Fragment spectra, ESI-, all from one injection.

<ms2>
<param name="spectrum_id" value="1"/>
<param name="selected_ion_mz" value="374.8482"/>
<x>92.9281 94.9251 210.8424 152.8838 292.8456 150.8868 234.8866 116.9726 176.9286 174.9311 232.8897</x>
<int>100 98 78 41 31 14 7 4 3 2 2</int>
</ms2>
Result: Reads as inorganic or metal-containing ion. Estimated probability 0.80.

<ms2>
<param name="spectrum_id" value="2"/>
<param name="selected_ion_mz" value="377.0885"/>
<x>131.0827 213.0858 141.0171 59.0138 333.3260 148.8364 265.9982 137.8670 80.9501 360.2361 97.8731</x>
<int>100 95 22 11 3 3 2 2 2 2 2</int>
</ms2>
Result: No confident match or formula.

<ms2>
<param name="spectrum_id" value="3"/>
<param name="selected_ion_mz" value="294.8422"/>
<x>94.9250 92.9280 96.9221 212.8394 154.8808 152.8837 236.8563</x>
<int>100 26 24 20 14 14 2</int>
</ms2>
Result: Reads as inorganic or metal-containing ion. Estimated probability 0.80.

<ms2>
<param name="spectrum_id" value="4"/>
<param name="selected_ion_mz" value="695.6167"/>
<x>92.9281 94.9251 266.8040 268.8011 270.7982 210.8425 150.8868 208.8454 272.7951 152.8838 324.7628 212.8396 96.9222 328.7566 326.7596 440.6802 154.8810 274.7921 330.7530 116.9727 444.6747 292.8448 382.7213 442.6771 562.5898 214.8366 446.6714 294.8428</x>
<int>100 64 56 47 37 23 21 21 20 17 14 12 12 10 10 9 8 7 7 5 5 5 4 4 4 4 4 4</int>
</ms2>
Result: Reads as inorganic or metal-containing ion. Estimated probability 0.65.

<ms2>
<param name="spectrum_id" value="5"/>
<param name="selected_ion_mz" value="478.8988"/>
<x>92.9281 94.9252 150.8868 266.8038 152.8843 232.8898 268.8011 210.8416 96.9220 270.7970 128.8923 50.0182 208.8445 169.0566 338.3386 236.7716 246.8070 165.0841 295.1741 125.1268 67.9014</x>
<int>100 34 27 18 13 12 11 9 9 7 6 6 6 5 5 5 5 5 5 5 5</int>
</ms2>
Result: Reads as inorganic or metal-containing ion. Estimated probability 0.65.

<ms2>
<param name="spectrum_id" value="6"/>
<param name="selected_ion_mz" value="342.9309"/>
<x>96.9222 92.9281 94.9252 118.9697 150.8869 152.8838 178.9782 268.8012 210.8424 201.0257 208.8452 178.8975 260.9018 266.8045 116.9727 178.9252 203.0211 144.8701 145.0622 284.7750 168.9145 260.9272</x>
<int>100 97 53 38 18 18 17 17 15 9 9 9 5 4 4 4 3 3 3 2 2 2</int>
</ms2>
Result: Reads as inorganic or metal-containing ion. Estimated probability 0.65.

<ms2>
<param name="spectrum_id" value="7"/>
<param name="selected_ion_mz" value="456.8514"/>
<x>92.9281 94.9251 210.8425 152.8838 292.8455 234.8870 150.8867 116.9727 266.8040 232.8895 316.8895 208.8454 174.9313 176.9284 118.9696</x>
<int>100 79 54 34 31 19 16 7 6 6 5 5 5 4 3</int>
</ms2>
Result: Reads as inorganic or metal-containing ion. Estimated probability 0.80.

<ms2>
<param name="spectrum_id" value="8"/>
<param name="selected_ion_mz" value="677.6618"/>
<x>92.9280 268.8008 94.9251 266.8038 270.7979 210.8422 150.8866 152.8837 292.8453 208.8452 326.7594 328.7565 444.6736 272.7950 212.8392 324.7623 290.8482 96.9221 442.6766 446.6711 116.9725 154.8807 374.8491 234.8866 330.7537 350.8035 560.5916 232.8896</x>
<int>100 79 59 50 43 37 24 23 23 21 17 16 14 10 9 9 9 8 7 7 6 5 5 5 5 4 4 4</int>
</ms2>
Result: Reads as inorganic or metal-containing ion. Estimated probability 0.65.

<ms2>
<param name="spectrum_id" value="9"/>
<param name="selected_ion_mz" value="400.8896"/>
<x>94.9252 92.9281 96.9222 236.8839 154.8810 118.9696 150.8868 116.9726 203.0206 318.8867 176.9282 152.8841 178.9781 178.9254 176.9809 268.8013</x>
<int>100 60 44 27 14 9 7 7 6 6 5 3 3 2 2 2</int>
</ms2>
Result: Reads as inorganic or metal-containing ion. Estimated probability 0.80.

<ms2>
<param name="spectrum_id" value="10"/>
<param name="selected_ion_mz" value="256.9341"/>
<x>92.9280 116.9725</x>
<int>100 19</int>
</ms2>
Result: Reads as inorganic or metal-containing ion. Estimated probability 0.80.

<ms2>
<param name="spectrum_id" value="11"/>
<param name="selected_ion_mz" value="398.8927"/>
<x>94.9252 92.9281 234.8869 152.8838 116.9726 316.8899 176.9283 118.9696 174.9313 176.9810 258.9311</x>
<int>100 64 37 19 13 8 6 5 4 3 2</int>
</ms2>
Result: Reads as inorganic or metal-containing ion. Estimated probability 0.80.

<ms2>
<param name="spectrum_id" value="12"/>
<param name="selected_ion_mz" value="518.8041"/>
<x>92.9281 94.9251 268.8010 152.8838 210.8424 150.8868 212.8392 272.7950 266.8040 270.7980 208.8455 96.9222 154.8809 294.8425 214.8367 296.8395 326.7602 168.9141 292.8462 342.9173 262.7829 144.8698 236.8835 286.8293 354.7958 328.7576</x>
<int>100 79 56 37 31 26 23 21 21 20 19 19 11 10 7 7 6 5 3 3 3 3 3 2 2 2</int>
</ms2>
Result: Reads as inorganic or metal-containing ion. Estimated probability 0.65.

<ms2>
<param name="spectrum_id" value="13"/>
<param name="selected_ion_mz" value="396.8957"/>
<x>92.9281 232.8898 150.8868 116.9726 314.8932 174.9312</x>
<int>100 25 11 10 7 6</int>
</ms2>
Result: Reads as inorganic or metal-containing ion. Estimated probability 0.80.

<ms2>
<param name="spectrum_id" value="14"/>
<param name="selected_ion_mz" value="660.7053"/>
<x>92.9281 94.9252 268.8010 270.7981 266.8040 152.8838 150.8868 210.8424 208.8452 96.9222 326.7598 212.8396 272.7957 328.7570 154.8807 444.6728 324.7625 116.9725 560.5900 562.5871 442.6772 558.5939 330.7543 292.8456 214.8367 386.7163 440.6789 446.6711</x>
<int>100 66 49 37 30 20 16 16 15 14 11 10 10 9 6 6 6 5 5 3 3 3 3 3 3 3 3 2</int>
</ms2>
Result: Reads as inorganic or metal-containing ion. Estimated probability 0.65.

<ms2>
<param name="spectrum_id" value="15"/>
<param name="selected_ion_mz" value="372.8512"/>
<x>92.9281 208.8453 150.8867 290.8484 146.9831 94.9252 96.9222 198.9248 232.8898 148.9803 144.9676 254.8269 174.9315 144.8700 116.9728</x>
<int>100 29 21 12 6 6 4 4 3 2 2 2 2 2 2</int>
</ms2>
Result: Reads as inorganic or metal-containing ion. Estimated probability 0.80.

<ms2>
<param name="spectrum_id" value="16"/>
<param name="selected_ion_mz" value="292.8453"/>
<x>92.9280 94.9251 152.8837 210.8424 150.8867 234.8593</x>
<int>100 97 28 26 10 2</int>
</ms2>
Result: Reads as inorganic or metal-containing ion. Estimated probability 0.80.

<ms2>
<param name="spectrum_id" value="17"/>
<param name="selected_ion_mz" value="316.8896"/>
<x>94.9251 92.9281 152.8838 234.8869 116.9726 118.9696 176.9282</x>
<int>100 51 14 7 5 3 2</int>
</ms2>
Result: Reads as inorganic or metal-containing ion. Estimated probability 0.80.

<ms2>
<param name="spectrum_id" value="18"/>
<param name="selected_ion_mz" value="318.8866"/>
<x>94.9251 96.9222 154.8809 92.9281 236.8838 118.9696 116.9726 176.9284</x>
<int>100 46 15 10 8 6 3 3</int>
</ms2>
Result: Reads as inorganic or metal-containing ion. Estimated probability 0.80.

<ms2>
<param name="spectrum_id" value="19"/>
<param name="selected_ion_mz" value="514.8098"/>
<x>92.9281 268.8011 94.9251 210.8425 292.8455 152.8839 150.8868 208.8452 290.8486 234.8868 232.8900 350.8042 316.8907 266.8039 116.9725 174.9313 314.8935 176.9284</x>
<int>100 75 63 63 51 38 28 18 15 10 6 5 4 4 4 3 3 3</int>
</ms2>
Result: Reads as inorganic or metal-containing ion. Estimated probability 0.80.
